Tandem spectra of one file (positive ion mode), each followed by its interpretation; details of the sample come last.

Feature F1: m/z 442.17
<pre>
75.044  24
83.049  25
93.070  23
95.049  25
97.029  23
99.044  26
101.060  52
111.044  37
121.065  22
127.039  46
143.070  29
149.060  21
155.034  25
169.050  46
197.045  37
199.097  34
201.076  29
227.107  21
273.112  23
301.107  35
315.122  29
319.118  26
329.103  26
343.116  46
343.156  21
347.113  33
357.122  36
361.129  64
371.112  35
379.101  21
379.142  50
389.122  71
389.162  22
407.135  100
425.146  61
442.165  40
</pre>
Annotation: Small ions: 169.050 C8H9O4+, 155.034 C7H7O4+, 143.070 C7H11O3+, 127.039 C6H7O3+, 121.065 C8H9O+, 111.044 C6H7O2+, 101.060 C5H9O2+, 99.044 C5H7O2+, 97.029 C5H5O2+, 95.049 C6H7O+, 93.070 C7H9+, 83.049 C5H7O+, 75.044 C3H7O2+. No formula scored well. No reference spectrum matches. tR 3.6 min.

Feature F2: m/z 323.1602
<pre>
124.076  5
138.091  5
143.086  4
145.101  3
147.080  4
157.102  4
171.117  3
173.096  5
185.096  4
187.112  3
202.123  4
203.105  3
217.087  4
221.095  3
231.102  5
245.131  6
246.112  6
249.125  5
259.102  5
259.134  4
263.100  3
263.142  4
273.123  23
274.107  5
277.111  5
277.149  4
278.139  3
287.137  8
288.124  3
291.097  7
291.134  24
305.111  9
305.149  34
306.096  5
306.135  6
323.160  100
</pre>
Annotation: Small ions: 171.117 C13H15+, 157.102 C12H13+, 145.101 C11H13+, 143.086 C11H11+, 138.091 C8H12NO+, 124.076 C7H10NO+. No formula scored well. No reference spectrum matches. tR 3.6 min.

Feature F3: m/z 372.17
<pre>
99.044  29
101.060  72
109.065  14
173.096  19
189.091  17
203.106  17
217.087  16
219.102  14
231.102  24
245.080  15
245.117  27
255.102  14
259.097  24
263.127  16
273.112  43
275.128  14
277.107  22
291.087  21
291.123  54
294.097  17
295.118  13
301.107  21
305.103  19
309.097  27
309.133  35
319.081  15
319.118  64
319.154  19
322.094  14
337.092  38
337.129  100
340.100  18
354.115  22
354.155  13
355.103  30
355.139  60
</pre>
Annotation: Likely metal adduct ion. (p = 0.68). tR 3.7 min.

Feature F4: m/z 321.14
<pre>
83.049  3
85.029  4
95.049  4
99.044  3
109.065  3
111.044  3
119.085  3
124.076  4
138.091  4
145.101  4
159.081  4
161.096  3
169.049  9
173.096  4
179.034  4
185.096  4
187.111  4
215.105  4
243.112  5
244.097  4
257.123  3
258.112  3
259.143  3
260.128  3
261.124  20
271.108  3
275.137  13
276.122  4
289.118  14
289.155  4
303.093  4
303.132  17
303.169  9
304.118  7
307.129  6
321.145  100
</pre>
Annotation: Small ions: 169.049 C8H9O4+, 138.091 C8H12NO+, 124.076 C7H10NO+, 119.085 C9H11+, 111.044 C6H7O2+, 109.065 C7H9O+, 99.044 C5H7O2+, 95.049 C6H7O+, 85.029 C4H5O2+, 83.049 C5H7O+. No formula scored well. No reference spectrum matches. tR 3.7 min.

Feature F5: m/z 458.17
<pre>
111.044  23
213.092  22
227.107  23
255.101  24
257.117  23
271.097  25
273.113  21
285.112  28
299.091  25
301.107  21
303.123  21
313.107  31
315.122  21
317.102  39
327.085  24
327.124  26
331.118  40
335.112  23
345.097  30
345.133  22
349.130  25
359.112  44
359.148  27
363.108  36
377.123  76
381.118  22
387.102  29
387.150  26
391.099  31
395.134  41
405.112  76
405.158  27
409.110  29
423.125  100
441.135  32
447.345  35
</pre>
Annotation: Small ions: 111.044 C6H7O2+. No formula scored well. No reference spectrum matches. tR 3.7 min.

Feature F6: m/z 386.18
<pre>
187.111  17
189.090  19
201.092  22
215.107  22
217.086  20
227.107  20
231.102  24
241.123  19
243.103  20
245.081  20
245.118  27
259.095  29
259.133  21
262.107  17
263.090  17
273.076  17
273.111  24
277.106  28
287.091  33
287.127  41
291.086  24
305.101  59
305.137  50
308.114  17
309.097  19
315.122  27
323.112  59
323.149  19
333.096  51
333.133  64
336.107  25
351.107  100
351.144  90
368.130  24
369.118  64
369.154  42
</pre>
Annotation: No formula scored well. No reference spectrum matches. tR 3.7 min.

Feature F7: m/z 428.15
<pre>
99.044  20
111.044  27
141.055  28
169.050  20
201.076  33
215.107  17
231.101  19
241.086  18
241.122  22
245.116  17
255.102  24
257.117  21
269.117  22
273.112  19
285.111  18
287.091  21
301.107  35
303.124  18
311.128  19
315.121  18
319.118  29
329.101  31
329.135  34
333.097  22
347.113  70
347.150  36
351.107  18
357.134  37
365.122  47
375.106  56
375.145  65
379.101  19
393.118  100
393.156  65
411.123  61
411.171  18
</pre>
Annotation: Small ions: 169.050 C8H9O4+, 141.055 C7H9O3+, 111.044 C6H7O2+, 99.044 C5H7O2+. No formula scored well. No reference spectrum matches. tR 3.7 min.

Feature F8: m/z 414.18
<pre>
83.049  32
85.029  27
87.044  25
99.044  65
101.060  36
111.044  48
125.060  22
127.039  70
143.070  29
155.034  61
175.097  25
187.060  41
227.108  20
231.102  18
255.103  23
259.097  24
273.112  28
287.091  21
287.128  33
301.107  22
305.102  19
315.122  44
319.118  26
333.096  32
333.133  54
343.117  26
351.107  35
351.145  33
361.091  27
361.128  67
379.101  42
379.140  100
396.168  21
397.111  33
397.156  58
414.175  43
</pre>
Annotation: Likely metal adduct ion. This scan alone may not settle the call. (p = 0.73). tR 3.7 min.

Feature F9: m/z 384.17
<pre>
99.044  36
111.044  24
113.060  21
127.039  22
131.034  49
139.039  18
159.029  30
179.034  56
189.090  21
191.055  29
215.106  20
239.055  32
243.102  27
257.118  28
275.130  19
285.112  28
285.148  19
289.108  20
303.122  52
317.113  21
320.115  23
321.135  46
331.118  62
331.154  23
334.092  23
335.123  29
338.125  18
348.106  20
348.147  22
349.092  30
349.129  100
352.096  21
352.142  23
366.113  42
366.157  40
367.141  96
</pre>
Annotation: Small ions: 159.029 C6H7O5+, 139.039 C7H7O3+, 131.034 C5H7O4+, 127.039 C6H7O3+, 113.060 C6H9O2+, 111.044 C6H7O2+, 99.044 C5H7O2+. No formula scored well. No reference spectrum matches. tR 3.8 min.

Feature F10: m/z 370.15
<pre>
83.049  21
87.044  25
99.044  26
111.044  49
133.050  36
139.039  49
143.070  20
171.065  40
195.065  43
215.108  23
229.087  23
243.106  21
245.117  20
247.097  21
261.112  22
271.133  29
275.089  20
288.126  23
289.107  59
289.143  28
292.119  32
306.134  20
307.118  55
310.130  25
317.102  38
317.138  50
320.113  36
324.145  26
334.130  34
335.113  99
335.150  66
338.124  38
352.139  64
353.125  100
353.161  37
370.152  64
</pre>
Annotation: Small ions: 171.065 C8H11O4+, 143.070 C7H11O3+, 139.039 C7H7O3+, 133.050 C5H9O4+, 111.044 C6H7O2+, 99.044 C5H7O2+, 87.044 C4H7O2+, 83.049 C5H7O+. No formula scored well. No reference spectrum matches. tR 3.8 min.

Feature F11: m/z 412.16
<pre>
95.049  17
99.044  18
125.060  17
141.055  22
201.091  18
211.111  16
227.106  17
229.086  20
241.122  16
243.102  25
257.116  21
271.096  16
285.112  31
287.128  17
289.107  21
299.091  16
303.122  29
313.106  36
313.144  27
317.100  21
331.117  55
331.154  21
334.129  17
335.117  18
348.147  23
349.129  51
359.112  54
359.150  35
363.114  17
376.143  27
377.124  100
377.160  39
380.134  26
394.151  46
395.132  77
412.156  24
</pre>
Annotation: Small ions: 141.055 C7H9O3+, 125.060 C7H9O2+, 99.044 C5H7O2+, 95.049 C6H7O+. No formula scored well. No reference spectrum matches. tR 3.8 min.

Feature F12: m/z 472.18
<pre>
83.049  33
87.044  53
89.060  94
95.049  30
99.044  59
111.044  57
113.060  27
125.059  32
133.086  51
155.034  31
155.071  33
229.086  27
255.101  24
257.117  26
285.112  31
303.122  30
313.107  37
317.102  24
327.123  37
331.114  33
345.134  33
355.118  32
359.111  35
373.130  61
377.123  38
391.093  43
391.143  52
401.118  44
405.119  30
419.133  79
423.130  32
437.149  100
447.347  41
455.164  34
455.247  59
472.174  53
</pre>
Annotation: Small ions: 155.071 C8H11O3+, 155.034 C7H7O4+, 133.086 C6H13O3+, 125.059 C7H9O2+, 113.060 C6H9O2+, 111.044 C6H7O2+, 99.044 C5H7O2+, 95.049 C6H7O+, 89.060 C4H9O2+, 87.044 C4H7O2+, 83.049 C5H7O+. Possible markers: 133.086 (polyethylene glycol unit), 89.060 (polyethylene glycol unit). No formula scored well. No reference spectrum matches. tR 3.8 min.

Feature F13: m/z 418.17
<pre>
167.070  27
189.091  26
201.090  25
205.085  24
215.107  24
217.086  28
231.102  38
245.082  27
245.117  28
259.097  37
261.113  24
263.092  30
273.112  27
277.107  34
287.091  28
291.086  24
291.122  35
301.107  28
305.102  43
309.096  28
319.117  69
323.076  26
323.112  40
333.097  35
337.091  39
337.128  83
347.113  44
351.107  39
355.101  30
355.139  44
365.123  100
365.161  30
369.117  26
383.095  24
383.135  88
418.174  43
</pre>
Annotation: Small ions: 167.070 C9H11O3+. No formula scored well. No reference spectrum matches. tR 3.8 min.

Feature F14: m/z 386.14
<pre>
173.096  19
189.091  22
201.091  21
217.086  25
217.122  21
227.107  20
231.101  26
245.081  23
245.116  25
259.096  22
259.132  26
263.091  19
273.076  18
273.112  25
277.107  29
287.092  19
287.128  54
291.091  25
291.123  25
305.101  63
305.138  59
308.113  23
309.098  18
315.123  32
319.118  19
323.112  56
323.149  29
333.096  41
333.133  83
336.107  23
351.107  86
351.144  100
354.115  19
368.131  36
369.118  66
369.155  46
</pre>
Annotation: Likely metal adduct ion. This scan alone may not settle the call. (p = 0.71). tR 3.8 min.

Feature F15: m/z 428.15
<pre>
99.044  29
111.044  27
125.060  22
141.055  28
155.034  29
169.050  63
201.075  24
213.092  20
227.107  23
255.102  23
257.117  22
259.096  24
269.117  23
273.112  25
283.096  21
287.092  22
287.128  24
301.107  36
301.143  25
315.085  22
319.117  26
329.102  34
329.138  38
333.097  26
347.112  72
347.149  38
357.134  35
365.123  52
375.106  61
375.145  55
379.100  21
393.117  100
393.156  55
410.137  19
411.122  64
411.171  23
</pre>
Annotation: Small ions: 169.050 C8H9O4+, 155.034 C7H7O4+, 141.055 C7H9O3+, 125.060 C7H9O2+, 111.044 C6H7O2+, 99.044 C5H7O2+. No formula scored well. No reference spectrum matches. tR 3.8 min.

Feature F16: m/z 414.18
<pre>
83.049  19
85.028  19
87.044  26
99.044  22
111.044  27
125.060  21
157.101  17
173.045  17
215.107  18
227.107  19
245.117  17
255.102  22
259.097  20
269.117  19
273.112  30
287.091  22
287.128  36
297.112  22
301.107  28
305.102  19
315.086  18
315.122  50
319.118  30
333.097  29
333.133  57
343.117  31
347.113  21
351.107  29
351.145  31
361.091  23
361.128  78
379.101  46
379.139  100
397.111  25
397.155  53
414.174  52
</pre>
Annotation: Likely metal adduct ion. (p = 0.74). tR 3.8 min.

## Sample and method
Source given for the study: environmental samples
MS platform: Q Exactive
Sample: setting: coral reef, Moorea; material: reef seawater dissolved organic matter (PPL extract); extract: solid-phase extraction (PPL)
Dataset: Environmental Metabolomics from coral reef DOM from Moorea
